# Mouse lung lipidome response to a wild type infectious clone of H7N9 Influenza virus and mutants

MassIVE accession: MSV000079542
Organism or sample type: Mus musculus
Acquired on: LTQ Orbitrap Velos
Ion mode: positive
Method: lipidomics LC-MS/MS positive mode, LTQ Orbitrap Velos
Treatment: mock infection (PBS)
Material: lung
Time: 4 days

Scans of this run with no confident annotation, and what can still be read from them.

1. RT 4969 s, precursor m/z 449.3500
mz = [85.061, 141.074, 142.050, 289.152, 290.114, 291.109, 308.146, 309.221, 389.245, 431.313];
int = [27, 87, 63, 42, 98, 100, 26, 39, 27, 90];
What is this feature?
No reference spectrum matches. Formula: undetermined. Fragments with one fitting formula: 142.050 C6H8NO3+.

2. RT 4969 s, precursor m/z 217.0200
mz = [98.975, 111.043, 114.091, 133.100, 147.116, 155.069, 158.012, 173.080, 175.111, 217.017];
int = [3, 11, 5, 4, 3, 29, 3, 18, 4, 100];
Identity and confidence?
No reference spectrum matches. Formula: undetermined.

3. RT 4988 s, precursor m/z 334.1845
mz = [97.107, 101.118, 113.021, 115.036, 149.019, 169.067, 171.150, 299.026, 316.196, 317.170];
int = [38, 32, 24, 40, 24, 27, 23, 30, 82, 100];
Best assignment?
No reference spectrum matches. Formula: undetermined.

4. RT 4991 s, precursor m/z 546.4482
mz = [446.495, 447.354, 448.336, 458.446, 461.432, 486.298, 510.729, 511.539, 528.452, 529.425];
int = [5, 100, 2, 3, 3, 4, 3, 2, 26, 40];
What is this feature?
Ion formula probably C34H60NO4+. This scan alone may not settle the call. Some main peaks are unassigned, so the spectrum may be mixed.

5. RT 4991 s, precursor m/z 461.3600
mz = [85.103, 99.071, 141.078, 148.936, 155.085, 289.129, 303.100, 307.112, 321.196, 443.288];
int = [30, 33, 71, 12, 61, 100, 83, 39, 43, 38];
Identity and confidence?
Ion formula C29H49O4+; adduct and structure open. This scan alone may not settle the call. Some main peaks are unassigned, so the spectrum may be mixed.

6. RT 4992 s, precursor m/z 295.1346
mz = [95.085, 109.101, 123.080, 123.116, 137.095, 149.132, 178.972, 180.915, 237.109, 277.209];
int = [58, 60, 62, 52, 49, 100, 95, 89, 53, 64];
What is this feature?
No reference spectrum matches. Formula: undetermined. Fragments with one fitting formula: 149.132 C11H17+, 137.095 C9H13O+, 123.116 C9H15+, 109.101 C8H13+, 95.085 C7H11+.

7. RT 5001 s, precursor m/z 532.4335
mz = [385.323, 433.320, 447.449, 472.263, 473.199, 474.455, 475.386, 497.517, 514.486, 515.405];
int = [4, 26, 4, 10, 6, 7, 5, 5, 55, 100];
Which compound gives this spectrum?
Ion formula probably C33H58NO4+.
Peak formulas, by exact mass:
- 515.405 = C33H55O4+ (loss of NH3)

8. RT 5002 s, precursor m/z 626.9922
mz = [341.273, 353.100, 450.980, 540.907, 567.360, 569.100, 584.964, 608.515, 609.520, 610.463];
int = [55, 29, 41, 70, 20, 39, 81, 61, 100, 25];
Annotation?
Likely inorganic or metal-containing ion. This scan alone may not settle the call.

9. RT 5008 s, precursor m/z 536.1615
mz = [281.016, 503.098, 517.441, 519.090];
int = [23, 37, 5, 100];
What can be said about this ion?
Likely siloxane background ion. This scan alone may not settle the call.

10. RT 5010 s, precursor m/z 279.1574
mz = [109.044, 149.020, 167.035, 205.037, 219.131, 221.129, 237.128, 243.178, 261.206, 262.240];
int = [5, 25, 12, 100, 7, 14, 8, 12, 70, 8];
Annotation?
Ion formula C16H23O4+; adduct and structure open. This scan alone may not settle the call. Some main peaks are unassigned, so the spectrum may be mixed.

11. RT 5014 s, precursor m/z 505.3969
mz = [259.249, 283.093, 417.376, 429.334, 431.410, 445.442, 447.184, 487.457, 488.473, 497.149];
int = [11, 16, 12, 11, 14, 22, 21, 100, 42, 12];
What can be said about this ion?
Ion formula probably C30H53N2O4+. This scan alone may not settle the call. Some main peaks are unassigned, so the spectrum may be mixed.

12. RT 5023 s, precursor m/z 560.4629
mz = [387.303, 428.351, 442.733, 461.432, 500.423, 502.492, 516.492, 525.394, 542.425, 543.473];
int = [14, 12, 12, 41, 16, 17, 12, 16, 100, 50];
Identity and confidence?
Ion formula probably C35H62NO4+. This scan alone may not settle the call.

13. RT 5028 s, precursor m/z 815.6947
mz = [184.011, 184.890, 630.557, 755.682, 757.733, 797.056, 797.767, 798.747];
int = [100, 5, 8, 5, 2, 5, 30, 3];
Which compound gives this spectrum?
Ion formula probably C47H96N2O6P+.

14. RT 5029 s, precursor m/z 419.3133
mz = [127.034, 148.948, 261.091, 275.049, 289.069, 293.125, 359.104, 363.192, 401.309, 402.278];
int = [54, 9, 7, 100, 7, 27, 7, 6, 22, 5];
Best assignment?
Ion formula probably C26H43O4+. Some main peaks are unassigned, so the spectrum may be mixed.

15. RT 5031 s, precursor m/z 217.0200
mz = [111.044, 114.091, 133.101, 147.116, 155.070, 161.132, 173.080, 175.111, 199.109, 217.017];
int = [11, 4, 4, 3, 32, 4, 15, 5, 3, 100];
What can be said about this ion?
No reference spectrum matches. Formula: undetermined.

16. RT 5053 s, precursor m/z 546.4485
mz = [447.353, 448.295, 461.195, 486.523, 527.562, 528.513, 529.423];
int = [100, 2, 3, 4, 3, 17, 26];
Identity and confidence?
Ion formula probably C34H60NO4+. This scan alone may not settle the call.

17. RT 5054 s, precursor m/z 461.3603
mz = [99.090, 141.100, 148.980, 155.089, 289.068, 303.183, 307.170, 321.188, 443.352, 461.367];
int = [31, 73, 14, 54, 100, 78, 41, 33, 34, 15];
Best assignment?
Ion formula C29H49O4+; adduct and structure open. This scan alone may not settle the call. Some main peaks are unassigned, so the spectrum may be mixed.

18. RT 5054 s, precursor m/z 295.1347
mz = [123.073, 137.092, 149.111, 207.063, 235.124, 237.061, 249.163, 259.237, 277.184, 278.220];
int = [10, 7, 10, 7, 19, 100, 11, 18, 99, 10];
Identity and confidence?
Likely siloxane background ion. This scan alone may not settle the call.

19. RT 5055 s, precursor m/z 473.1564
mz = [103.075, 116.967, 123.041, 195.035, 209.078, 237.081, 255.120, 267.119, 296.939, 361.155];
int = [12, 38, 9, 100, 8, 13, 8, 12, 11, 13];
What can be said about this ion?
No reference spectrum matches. Formula: undetermined. Fragments with one fitting formula: 103.075 C5H11O2+.

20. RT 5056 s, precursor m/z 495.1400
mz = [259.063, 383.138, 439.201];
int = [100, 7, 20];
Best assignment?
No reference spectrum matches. Ranked ion formulas (unconfirmed): C22H27N2O9S+, score 0.09.

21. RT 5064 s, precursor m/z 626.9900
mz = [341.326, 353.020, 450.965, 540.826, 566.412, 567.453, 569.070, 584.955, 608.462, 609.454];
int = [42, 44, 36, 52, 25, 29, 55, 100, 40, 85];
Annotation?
Likely inorganic or metal-containing ion. This scan alone may not settle the call.

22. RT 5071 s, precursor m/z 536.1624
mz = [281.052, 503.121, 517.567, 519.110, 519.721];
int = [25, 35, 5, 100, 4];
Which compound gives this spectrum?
Likely siloxane background ion. This scan alone may not settle the call.

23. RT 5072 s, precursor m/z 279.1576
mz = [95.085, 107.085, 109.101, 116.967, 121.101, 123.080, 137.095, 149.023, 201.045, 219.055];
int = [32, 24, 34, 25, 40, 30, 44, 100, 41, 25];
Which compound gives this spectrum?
Likely formula C16H22O4 ([M+H]+, ion C16H23O4+).
Chance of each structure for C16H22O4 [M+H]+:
- Dibutyl phthalate, CCCCOC(=O)c1ccccc1C(=O)OCCCC, p=20%
- Diisobutyl phthalate, CC(C)COC(=O)c1ccccc1C(=O)OCC(C)C, p=4%
- none of these, p=76%
Peak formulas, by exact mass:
- 149.023 = C8H5O3+ (loss of C8H18O)
- 137.095 = C9H13O+ (loss of C7H10O3)
- 123.080 = C8H11O+ (loss of C8H12O3)
- 121.101 = C9H13+ (loss of C7H10O4)
- 109.101 = C8H13+ (loss of C8H10O4)
- 107.085 = C8H11+ (loss of C8H12O4)
- 95.085 = C7H11+ (loss of C9H12O4)

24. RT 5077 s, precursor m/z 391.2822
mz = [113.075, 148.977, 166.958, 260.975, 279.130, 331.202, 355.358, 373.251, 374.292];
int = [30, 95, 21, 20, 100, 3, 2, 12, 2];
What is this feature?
Ion formula probably C24H39O4+. This scan alone may not settle the call. Some main peaks are unassigned, so the spectrum may be mixed.

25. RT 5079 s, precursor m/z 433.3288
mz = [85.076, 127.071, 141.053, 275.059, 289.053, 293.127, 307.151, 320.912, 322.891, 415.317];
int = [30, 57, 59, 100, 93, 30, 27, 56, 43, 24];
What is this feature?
Ion formula probably C27H45O4+. Some main peaks are unassigned, so the spectrum may be mixed.

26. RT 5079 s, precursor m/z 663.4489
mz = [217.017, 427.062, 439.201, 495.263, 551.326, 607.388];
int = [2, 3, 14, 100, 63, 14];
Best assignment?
[M+H]+ of C42H63O4P, probably Tris(2,4-di-tert-butylphenyl)phosphate, CC(C)(C)c1ccc(OP(=O)(Oc2ccc(C(C)(C)C)cc2C(C)(C)C)Oc2ccc(C(C)(C)C)cc2C(C)(C)C)c(C(C)(C)C)c1. Likely class: Organic phosphoric acids and derivatives.
Chance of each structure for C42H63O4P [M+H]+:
- Tris(2,4-di-tert-butylphenyl)phosphate, CC(C)(C)c1ccc(OP(=O)(Oc2ccc(C(C)(C)C)cc2C(C)(C)C)Oc2ccc(C(C)(C)C)cc2C(C)(C)C)c(C(C)(C)C)c1, p=80%
- tris(3,5-ditert-butylphenyl) phosphate, CC(C)(C)c1cc(OP(=O)(Oc2cc(C(C)(C)C)cc(C(C)(C)C)c2)Oc2cc(C(C)(C)C)cc(C(C)(C)C)c2)cc(C(C)(C)C)c1, p=4%
- none of these, p=16%
Peak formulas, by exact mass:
- 607.388 = C38H56O4P+ (loss of C4H8)
- 551.326 = C34H48O4P+ (loss of C8H16)
- 495.263 = C30H40O4P+ (loss of C12H24)
- 439.201 = C26H32O4P+

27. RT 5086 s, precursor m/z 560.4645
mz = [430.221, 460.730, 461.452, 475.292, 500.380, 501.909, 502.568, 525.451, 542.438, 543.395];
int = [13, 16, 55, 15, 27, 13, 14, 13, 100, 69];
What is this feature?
Ion formula probably C35H62NO4+. This scan alone may not settle the call.

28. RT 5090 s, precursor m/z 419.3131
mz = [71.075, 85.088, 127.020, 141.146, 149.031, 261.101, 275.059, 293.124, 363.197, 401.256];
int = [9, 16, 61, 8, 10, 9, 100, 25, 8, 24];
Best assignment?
Ion formula C26H43O4+; adduct and structure open. This scan alone may not settle the call. Some main peaks are unassigned, so the spectrum may be mixed.

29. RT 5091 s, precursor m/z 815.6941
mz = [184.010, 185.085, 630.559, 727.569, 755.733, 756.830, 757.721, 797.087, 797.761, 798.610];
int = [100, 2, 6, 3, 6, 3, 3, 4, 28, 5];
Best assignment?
Ion formula probably C47H96N2O6P+.

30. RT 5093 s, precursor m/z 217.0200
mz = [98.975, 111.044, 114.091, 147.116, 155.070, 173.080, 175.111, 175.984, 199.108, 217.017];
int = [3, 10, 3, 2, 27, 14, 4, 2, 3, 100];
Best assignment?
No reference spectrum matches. Formula: undetermined.

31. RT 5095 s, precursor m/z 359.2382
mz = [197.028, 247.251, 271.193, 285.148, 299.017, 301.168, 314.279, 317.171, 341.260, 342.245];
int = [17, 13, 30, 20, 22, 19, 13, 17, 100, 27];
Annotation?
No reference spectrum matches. Formula: undetermined.

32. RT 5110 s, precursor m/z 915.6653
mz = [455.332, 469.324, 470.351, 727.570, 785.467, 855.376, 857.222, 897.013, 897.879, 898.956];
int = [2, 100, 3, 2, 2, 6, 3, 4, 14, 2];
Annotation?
Ion formula probably C56H92NaO8+. This scan alone may not settle the call.

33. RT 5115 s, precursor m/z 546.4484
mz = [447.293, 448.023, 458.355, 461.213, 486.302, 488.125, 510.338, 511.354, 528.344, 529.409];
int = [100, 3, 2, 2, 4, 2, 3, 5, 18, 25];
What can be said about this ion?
Ion formula probably C34H60NO4+. This scan alone may not settle the call. Some main peaks are unassigned, so the spectrum may be mixed.

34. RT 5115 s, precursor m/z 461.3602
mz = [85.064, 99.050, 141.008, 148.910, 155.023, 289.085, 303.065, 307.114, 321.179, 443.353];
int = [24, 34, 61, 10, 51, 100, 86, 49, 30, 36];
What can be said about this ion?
Ion formula C29H49O4+; adduct and structure open. This scan alone may not settle the call. Some main peaks are unassigned, so the spectrum may be mixed.
